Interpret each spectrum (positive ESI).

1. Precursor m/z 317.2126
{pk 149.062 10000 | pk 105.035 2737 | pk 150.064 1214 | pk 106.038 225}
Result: Composition C18H30NaO3+; not identified further. This ion alone may not settle the call. Much of the strong signal is not assigned to this ion. It comes off at 6.7 min.

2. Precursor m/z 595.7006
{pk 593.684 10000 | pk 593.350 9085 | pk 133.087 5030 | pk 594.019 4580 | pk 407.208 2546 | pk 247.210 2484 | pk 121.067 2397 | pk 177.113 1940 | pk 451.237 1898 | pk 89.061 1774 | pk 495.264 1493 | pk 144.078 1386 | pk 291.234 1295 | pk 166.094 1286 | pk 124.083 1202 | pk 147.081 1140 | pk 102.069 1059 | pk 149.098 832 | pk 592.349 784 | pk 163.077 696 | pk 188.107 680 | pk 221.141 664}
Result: Small ions: 89.061 C4H9O2+. Often a marker: 89.061 (polyethylene glycol unit); isomers are possible. It comes off at 6.9 min.

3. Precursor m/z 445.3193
{pk 445.319 10000 C22H46NaO7+ precursor | pk 443.302 973 | pk 105.035 731 C7H5O+ | pk 163.077 437 C10H11O2+ | pk 149.061 392 C9H9O2+ | pk 443.241 281 | pk 153.090 275 | pk 107.086 233 C8H11+}
Result: Tentative composition C22H46NaO7+. This ion alone may not settle the call. It comes off at 6.6 min.

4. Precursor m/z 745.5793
{pk 745.585 10000 C40H82NaO10+ precursor | pk 117.091 682 C6H13O2+ | pk 108.087 590 | pk 175.132 333 C9H19O3+ | pk 137.108 283 | pk 233.176 222 C12H25O4+ | pk 291.217 215 C15H31O5+ | pk 157.118 212 | pk 87.044 187 C4H7O2+ | pk 447.300 180 | pk 563.384 161 C27H56NaO10+}
Result: C40H82NaO10+; most likely C40H82O10 as [M+Na]+. No structure assigned. This ion alone may not settle the call. It comes off at 10.5 min.

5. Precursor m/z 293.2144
{pk 151.113 10000 C10H15O+ | pk 95.050 3281 C6H7O+ | pk 121.102 1208 C9H13+ | pk 135.118 1114 C10H15+ | pk 93.069 925 C7H9+ | pk 107.086 851 C8H11+ | pk 152.117 851 | pk 163.115 834 | pk 95.086 753 C7H11+ | pk 223.132 740 C13H19O3+ (C5H10 lost) | pk 91.054 728 C7H7+ | pk 149.097 708 C10H13O+ | pk 145.101 698 C11H13+ | pk 79.056 659 C6H7+ | pk 105.072 630 C8H9+ | pk 135.081 591 C9H11O+ | pk 81.035 588 C5H5O+ | pk 81.070 578 C6H9+ | pk 109.102 575 C8H13+ | pk 293.212 571 C18H29O3+ precursor | pk 177.128 539 C12H17O+ | pk 137.100 536}
Result: Tentative composition C18H29O3+. A better scan would help confirm this. It comes off at 7.2 min.

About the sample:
Sample origin: Homo sapiens
MS platform: maXis
Preparation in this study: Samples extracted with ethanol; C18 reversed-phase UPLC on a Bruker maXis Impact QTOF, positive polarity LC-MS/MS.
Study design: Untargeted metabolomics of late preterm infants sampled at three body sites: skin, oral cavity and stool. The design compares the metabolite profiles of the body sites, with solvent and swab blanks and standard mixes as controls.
Sample metadata: clinical group: healthy late preterm infant; material: skin swab; method: C18 RP-UPLC maXis Impact positive mode
